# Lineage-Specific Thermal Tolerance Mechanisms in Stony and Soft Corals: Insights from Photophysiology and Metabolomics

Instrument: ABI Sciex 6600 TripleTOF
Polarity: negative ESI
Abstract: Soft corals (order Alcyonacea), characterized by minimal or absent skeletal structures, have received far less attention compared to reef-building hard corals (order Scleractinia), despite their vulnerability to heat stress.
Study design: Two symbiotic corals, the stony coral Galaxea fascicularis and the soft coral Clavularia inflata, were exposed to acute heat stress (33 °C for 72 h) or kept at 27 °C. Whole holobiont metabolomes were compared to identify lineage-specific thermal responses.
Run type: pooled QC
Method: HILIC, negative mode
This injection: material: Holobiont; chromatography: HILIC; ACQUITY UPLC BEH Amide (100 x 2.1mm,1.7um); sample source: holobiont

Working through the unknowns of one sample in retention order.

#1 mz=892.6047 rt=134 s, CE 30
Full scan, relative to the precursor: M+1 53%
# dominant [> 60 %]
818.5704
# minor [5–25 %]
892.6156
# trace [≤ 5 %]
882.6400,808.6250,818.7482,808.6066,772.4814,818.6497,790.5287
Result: Tentatively the lipid PC 40:6 (C48H84NO8P, [M+CH3COO]-).
Peak formulas, by exact mass: 818.5704: C47H81NO8P- (loss of C3H6O2) | 892.6156: C50H87NO10P- precursor

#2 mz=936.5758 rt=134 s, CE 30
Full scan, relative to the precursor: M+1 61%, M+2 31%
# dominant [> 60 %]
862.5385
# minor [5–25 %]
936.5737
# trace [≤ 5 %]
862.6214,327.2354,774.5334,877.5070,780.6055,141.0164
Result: Probably PC 44:12, C52H80NO8P, as [M+CH3COO]-.
Peak formulas, by exact mass: 862.5385: C51H77NO8P- (loss of C3H6O2) | 936.5737: C54H83NO10P- precursor

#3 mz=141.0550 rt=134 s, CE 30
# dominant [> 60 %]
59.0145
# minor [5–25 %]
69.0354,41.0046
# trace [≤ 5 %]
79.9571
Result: C7H9O3-; most likely C7H10O3 as [M-H]-. No structure assigned.
Peak formulas, by exact mass: 41.0046: C2HO- | 59.0145: C2H3O2- (loss of C5H6O) | 69.0354: C4H5O- (loss of C3H4O2)

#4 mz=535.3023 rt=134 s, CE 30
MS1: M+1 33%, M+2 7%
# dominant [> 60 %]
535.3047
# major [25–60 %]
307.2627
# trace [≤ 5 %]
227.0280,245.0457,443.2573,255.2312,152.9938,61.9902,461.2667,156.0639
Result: Tentatively the lipid LPG 20:2 (C26H49O9P, [M-H]-).
Peak formulas, by exact mass: 307.2627: C20H35O2- | 535.3047: C26H48O9P- precursor

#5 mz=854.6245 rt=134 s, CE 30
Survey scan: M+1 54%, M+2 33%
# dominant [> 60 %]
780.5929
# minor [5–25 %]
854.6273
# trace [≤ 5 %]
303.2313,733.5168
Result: C48H89NO9P-; most likely C46H86NO7P as [M+CH3COO]-. No structure assigned.

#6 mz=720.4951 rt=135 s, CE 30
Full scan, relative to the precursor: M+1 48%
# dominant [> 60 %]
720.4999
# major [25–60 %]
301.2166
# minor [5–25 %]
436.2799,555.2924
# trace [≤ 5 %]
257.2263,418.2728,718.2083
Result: Tentatively the lipid PE O-36:6 (C41H72NO7P, [M-H]-).
Peak formulas, by exact mass: 257.2263: C19H29- | 301.2166: C20H29O2- | 436.2799: C21H43NO6P- | 720.4999: C41H71NO7P- precursor

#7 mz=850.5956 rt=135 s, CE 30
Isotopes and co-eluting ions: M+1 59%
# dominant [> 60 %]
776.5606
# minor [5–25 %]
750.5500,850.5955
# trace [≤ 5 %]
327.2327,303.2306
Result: Probably PC O-38:6, C46H82NO7P, as [M+CH3COO]-. A better scan would help confirm this.
Peak formulas, by exact mass: 776.5606: C45H79NO7P- (loss of C3H6O2) | 850.5955: C48H85NO9P- precursor

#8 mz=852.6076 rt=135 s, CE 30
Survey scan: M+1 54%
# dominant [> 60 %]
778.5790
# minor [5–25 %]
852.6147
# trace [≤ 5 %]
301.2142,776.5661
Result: Probably PC O-38:6, C46H82NO7P, as [M+CH3COO]-. What was isolated is the M+2 isotope of that ion.

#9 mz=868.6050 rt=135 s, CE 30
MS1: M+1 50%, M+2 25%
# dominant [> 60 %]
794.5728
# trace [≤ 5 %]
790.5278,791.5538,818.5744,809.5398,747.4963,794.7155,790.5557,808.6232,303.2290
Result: Best ion formula, uncertain: C48H87NO10P-. Class: Glycerophospholipids.

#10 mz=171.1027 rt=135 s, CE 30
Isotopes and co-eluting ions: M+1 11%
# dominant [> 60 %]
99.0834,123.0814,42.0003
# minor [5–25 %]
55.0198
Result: C9H15O3-; most likely C9H16O3 as [M-H]-. No structure assigned. Some main peaks are unassigned, so the spectrum may be mixed.

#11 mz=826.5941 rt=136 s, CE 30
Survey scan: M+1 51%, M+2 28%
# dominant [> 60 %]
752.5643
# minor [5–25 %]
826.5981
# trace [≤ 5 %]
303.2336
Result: The ion is C46H85NO9P-.

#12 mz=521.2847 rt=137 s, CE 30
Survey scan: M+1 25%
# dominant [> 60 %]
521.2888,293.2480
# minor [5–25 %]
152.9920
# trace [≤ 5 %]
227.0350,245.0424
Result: C25H46O9P-; most likely C25H47O9P as [M-H]-. No structure assigned.
Peak formulas, by exact mass: 227.0350: C13H7O4- | 293.2480: C19H33O2- | 521.2888: C25H46O9P- precursor

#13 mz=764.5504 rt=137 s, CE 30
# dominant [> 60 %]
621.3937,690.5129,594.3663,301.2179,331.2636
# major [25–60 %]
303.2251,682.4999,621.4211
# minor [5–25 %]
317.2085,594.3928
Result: Best ion formula, uncertain: C40H79NO10P-. A better scan would help confirm this.

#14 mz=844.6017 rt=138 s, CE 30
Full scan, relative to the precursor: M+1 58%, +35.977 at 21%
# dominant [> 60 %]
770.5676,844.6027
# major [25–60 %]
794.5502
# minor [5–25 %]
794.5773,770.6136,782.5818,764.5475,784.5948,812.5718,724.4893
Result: Best ion formula, uncertain: C46H87NO10P-. Class: Glycerophospholipids.
Peak formulas, by exact mass: 764.5475: C40H79NO10P- (loss of C6H8) | 770.5676: C43H81NO8P- (loss of C3H6O2) | 844.6027: C46H87NO10P- precursor

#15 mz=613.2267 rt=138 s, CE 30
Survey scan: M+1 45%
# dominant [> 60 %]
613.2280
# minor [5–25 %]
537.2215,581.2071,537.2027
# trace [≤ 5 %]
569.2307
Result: Best ion formula, uncertain: C31H32F3N4O6-.

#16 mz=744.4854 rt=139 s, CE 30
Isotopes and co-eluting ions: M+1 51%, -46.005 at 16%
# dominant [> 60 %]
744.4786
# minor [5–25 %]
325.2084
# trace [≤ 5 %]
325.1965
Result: The ion is C39H71NO10P-. Class: Glycerophospholipids. A better scan would help confirm this.

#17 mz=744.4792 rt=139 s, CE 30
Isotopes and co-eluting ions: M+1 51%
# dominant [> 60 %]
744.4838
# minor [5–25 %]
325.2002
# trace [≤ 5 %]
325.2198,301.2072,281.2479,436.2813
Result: Best ion formula, uncertain: C39H71NO10P-. A better scan would help confirm this.
Possible structures for C39H72NO10P [M-H]- (probability): 0.27 CCCCCCCCCCCCCCC=COC(COC(=O)CC=CCC1C(O)CC(O)C1C=CC(O)CCCCC)COP(=O)(O)OCCN | 0.06 CCCCCCCCCCCCCCC=COCC(COP(=O)(O)OCCN)OC(=O)CC=CCC1C(O)CC(O)C1C=CC(O)CCCCC | 0.67 none of these
Peak formulas, by exact mass: 281.2479: C18H33O2- | 325.2002: C18H29O5- | 325.2198: C22H29O2- | 436.2813: C21H43NO6P- | 744.4838: C39H71NO10P- precursor

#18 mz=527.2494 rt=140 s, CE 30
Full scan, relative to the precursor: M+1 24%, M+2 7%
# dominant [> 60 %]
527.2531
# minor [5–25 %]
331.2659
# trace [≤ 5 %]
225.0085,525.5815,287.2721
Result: Tentatively the lipid SQMG 14:0 (C23H44O11S, [M-H]-). A better scan would help confirm this.
Peak formulas, by exact mass: 225.0085: C6H9O7S- | 287.2721: C21H35- | 527.2531: C23H43O11S- precursor

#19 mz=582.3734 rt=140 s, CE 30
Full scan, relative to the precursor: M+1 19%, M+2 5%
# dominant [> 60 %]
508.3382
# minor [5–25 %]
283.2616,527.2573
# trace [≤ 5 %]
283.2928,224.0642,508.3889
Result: Probably LPC 18:0, C26H54NO7P, as [M+CH3COO]-.
Peak formulas, by exact mass: 283.2616: C18H35O2- | 508.3382: C25H51NO7P- (loss of C3H6O2)

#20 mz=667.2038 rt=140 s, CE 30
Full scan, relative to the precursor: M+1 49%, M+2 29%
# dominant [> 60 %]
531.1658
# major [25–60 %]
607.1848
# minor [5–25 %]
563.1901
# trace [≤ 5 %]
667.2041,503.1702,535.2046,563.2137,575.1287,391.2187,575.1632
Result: Best ion formula, uncertain: C34H35O14-.
Peak formulas, by exact mass: 531.1658: C30H27O9- | 563.1901: C31H31O10- | 607.1848: C32H31O12- (loss of C2H4O2) | 667.2041: C34H35O14- precursor

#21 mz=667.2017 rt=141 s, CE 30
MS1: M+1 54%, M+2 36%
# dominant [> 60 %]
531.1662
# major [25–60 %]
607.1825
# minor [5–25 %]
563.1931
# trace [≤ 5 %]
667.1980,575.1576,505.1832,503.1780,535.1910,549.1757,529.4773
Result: Best ion formula, uncertain: C34H35O14-.
Peak formulas, by exact mass: 531.1662: C30H27O9- | 563.1931: C31H31O10- | 607.1825: C32H31O12- (loss of C2H4O2) | 667.1980: C34H35O14- precursor

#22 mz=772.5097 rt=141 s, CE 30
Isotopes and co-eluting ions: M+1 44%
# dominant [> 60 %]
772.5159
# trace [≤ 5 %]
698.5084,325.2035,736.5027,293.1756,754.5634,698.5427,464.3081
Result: [M-H]- of C41H76NO10P; a weak lead is CCCCCCCCCCCCCCCCC=COCC(COP(=O)(O)OCCN)OC(=O)CC=CCC1C(O)CC(O)C1C=CC(O)CCCCC or something close to it. A better scan would help confirm this.
Possible structures for C41H76NO10P [M-H]- (probability): 0.32 CCCCCCCCCCCCCCCCC=COCC(COP(=O)(O)OCCN)OC(=O)CC=CCC1C(O)CC(O)C1C=CC(O)CCCCC | 0.22 CCCCCCCCCCCCCCCCC=COC(COC(=O)CC=CCC1C(O)CC(O)C1C=CC(O)CCCCC)COP(=O)(O)OCCN | 0.46 none of these
Peak formulas, by exact mass: 293.1756: C17H25O4- | 325.2035: C18H29O5- | 698.5084: C39H73NO7P- (loss of C2H2O3) | 772.5159: C41H75NO10P- precursor

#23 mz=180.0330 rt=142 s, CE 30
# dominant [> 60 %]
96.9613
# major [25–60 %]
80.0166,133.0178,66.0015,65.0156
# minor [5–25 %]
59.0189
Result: Best ion formula, uncertain: C5H10NO4S-.
Peak formulas, by exact mass: 80.0166: CH6NOS- | 96.9613: HO4S- (loss of C5H9N)

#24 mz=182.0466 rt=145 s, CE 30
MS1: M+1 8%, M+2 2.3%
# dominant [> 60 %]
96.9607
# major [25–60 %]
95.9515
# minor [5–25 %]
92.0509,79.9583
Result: Best ion formula, uncertain: C5H12NO4S-.
Peak formulas, by exact mass: 96.9607: HO4S- (loss of C5H11N)

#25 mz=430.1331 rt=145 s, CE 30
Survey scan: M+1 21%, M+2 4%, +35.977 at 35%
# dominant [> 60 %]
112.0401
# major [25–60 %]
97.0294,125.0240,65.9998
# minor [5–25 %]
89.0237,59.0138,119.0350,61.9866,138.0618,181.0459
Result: Low-mass fragments fit 89.0237 C3H5O3-, 59.0138 C2H3O2-.

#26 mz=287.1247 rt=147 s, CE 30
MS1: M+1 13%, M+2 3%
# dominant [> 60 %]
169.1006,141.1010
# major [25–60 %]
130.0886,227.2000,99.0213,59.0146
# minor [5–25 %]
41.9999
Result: Best ion formula, uncertain: C12H19N2O6-. A better scan would help confirm this. Some main peaks are unassigned, so the spectrum may be mixed.

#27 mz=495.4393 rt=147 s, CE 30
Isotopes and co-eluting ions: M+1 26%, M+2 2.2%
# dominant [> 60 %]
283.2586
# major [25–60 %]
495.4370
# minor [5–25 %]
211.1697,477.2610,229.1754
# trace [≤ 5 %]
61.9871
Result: The ion is C31H59O4-. A better scan would help confirm this. Some main peaks are unassigned, so the spectrum may be mixed.

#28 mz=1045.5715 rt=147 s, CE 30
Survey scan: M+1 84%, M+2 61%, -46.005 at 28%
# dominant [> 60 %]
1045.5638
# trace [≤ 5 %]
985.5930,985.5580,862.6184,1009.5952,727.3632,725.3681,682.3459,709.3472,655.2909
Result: Mass differences fit HCl to 1009.5952, C2H4O2 to 985.5580.

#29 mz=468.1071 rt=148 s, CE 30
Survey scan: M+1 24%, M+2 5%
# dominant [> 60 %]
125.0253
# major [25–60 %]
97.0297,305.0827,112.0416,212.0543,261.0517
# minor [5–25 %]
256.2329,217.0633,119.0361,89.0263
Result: Low-mass fragments fit 125.0253 C6H5O3-, 112.0416 C5H6NO2-. Tentative formulas, best first: C19H22N3O9S- (88% of fragment height).

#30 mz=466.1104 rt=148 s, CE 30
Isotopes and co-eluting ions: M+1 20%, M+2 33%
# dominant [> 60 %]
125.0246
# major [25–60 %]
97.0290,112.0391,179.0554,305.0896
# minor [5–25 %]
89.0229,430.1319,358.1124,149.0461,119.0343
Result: Mass differences fit HCl to 430.1319. Tentative formulas, best first: C20H24N3O6S2- (95% of fragment height).
